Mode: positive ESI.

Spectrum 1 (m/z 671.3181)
strong (>30%): 116.070 [C5H10NO2+] 227.102 671.323 [C29H47N6O12+ (precursor)]
medium (5-30%): 102.054 [C4H8NO2+] 126.054 [C6H8NO2+] 147.078 173.129 [C8H17N2O2+] 195.114 [C15H15+] 199.108 [C9H15N2O3+] 201.124 [C9H17N2O3+] 212.103 213.123 [C10H17N2O3+] 215.137 [C10H19N2O3+] 217.081 229.118 235.094 316.187 324.156 348.177 437.237 459.246 552.266 [C25H38N5O9+] 574.273 [C24H40N5O11+ loss of C5H7NO]
weak (<5%): 148.061 167.118 [C9H15N2O+] 309.155 340.183
Call: C29H47N6O12+; most likely C29H46N6O12 as [M+H]+. No structure assigned. Estimated probability 0.81. It comes off at 3.8 min.

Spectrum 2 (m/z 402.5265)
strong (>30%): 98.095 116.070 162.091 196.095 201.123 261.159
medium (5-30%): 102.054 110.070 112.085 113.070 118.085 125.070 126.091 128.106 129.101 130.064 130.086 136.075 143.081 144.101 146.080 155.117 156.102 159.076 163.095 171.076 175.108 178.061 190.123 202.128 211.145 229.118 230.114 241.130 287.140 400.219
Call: By mass alone: 146.080 C6H12NO3+, 118.085 C5H12NO2+, 116.070 C5H10NO2+, 102.054 C4H8NO2+, 98.095 C6H12N+. It comes off at 4.1 min.

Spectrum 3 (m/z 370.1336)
strong (>30%): 128.070 [C6H10NO2+] 132.080 [C9H10N+] 184.058 201.138 [C13H17N2+] 370.137 [C17H21N3NaO5+ (precursor)]
medium (5-30%): 96.043 100.075 [C5H10NO+] 105.068 110.070 [C5H8N3+] 111.054 113.069 116.069 [C5H10NO2+] 120.079 124.111 126.125 [C8H16N+] 129.074 130.050 [C5H8NO3+] 130.064 [C9H8N+] 140.070 [C7H10NO2+] 152.070 [C8H10NO2+] 169.134 [C9H17N2O+] 181.074 199.124 211.106 227.080 229.133 [C14H17N2O+] 240.137 257.129 [C15H17N2O2+] 275.139 [C15H19N2O3+ loss of C2H2NNaO2] 315.170
weak (<5%): 128.107 [C7H14NO+] 133.083 202.139 212.103 213.126 326.112
Call: C17H21N3NaO5+; most likely C17H21N3O5 as [M+Na]+. No structure assigned. Another ion of the same compound would help confirm this. Estimated probability 0.86. It comes off at 4.7 min.

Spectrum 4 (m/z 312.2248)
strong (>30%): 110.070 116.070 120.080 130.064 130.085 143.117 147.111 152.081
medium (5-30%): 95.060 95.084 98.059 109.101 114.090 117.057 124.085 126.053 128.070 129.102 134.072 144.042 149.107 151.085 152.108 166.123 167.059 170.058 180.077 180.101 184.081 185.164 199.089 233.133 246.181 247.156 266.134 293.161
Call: Formula candidates: C16H30N3O3+ 0.22. By mass alone: 116.070 C5H10NO2+. It comes off at 5.3 min.

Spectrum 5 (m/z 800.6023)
strong (>30%): 326.244 439.327
medium (5-30%): 185.165 [C10H21N2O+] 196.133 [C11H18NO2+] 210.148 [C12H20NO2+] 213.159 [C11H21N2O2+] 327.247 340.260 440.331 552.412
weak (<5%): 142.086 [C7H12NO2+] 227.176 453.345 553.416 679.511
Call: C44H78N7O6+; most likely C44H77N7O6 as [M+H]+. No structure assigned. Class: Carboxylic acids and derivatives. Estimated probability 0.78. It comes off at 8.9 min.
Structure candidates for C44H77N7O6 [M+H]+, most likely first: CNC(C(=O)NC(C(=O)N(C)C(C(=O)N(C)C(C(=O)N(C)C(C(=O)N(C)C(CC(C)C)C(=O)NCCc1ccccc1)C(C)C)C(C)C)C(C)C)C(C)C)C(C)C (in silico), p=0.12 | Rhabdopeptide 5, CNC(CC(C)C)C(=O)N(C)C(C(=O)NC(C(=O)N(C)C(C(=O)N(C)C(C(=O)N(C)C(C(=O)NCCc1ccccc1)C(C)C)C(C)C)C(C)C)C(C)C)C(C)C, p=0.06 | something else, p=0.82

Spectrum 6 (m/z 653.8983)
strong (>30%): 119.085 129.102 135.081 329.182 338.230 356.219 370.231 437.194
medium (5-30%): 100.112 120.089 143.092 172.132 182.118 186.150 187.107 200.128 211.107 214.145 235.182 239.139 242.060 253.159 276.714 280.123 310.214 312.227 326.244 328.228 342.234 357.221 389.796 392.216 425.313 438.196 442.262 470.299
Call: By mass alone: 100.112 C6H14N+. It comes off at 9.0 min.

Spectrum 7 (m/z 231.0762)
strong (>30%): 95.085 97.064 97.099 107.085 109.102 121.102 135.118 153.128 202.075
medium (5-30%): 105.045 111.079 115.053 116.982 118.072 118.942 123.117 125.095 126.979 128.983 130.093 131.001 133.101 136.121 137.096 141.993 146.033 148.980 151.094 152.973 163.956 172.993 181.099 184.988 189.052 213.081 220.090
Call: Formula candidates: C10H16O4P+ 0.20. Neutral losses: H3PO4 to 133.101. By mass alone: 123.117 C9H15+, 121.102 C9H13+, 109.102 C8H13+, 107.085 C8H11+, 97.099 C7H13+. It comes off at 10.5 min.

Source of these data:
Organism: Photorhabdus or Xenorhabdus
Acquired on: impact
Preparation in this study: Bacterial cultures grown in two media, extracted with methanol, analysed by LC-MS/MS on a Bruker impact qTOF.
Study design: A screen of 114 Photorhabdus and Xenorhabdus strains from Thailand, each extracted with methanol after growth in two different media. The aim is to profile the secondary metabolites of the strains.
Run details: method: Bruker impact qTOF LC-MS/MS; material: bacterial culture extract; extract: methanol
Data set: PhotoXeno Thai screen
